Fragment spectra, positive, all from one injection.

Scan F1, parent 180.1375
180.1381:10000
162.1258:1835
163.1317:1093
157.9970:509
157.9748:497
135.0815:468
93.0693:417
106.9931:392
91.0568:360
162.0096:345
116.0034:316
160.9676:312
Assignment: Ion formula C11H18NO+; adduct and structure open. tR 96 s.

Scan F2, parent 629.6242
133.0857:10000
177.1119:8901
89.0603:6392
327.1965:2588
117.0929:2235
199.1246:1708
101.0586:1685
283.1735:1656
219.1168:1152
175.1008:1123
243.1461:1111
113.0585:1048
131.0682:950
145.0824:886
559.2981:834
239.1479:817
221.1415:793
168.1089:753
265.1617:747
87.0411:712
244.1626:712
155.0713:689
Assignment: Fragments with one fitting formula: 117.0929 C6H13O2+, 89.0603 C4H9O2+. tR 246 s.

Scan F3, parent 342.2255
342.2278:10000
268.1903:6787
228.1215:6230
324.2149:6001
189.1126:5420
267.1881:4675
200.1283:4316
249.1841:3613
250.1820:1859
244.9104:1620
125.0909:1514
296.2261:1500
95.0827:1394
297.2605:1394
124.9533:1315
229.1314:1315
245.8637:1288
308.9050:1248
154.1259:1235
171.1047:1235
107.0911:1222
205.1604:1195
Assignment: Losses from the precursor: H2O to 324.2149. Formula candidates: C18H32NO5+ 0.81. If right, neutral C18H31NO5, [M+H]+. Under C18H32NO5+: peaks explained: 324.2149 C18H30NO4+, 268.1903 C15H26NO3+, 250.1820 C15H24NO2+, 249.1841 C16H25O2+, 228.1215 C11H18NO4+, 205.1604 C14H21O+, 200.1283 C10H18NO3+, 189.1126 C9H17O4+. tR 267 s.

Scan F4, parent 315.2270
240.1948:10000 <C14H26NO2+ (C2H5NO2 lost)>
241.1982:1926
133.0592:1799 <C4H9N2O3+>
212.2012:1482 <C13H26NO+>
183.1755:1416 <C12H23O+>
315.2289:573 <C16H31N2O4+ (precursor)>
Assignment: Likely formula C16H30N2O4 ([M+H]+, ion C16H31N2O4+). Class: Carboxylic acids and derivatives. A better scan would help confirm this. tR 307 s.
Structure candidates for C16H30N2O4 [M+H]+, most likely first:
0.40 2-[[2-(dodecanoylamino)acetyl]amino]acetic acid, CCCCCCCCCCCC(=O)NCC(=O)NCC(=O)O
0.60 not listed

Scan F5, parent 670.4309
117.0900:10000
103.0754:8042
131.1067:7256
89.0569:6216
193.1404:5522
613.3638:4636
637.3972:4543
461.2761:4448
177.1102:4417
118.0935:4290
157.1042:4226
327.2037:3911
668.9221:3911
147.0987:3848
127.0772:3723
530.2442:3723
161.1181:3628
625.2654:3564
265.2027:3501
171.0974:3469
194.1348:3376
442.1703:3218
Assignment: Fragments with one fitting formula: 127.0772 C7H11O2+. tR 329 s.

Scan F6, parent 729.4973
227.1995:10000 <C14H27O2+>
729.4976:2026 <C36H73O14+ (precursor)>
228.2036:1256
133.0862:706 <C6H13O3+>
177.1116:486 <C8H17O4+>
Assignment: Likely CCCCCCCCCCCC(=O)OCCOCCOCCOCCOCCOCCOCCOCCOCCOCCOCCOCCO or a close isomer (C36H72O14, [M+H]+). Class: Fatty Acyls. tR 376 s.
Structure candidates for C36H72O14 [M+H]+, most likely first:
0.74 CCCCCCCCCCCC(=O)OCCOCCOCCOCCOCCOCCOCCOCCOCCOCCOCCOCCO
0.26 not listed

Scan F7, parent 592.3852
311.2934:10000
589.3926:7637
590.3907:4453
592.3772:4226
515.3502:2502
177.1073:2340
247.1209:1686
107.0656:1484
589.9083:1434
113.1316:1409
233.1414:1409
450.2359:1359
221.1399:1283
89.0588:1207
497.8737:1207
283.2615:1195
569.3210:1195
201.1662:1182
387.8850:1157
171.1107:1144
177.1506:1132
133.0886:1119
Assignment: Fragments with one fitting formula: 113.1316 C8H17+, 89.0588 C4H9O2+. tR 424 s.

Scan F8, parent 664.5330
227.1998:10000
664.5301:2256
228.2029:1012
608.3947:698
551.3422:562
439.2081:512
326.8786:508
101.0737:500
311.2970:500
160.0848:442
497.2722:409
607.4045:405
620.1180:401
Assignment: Formula candidates: C36H75NO7P+ 0.09. tR 543 s.

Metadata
Organism: Homo sapiens
Acquired on: maXis
Preparation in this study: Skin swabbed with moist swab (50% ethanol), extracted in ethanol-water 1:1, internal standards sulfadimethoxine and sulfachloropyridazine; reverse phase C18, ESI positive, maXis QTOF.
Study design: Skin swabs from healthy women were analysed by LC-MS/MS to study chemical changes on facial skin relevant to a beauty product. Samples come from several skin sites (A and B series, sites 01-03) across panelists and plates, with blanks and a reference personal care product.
Clinical group: healthy
Material: facial skin swab
Method: C18 reverse phase, ESI positive, maXis
Extract: ethanol-water 1:1
Project: Shiseido skin samples
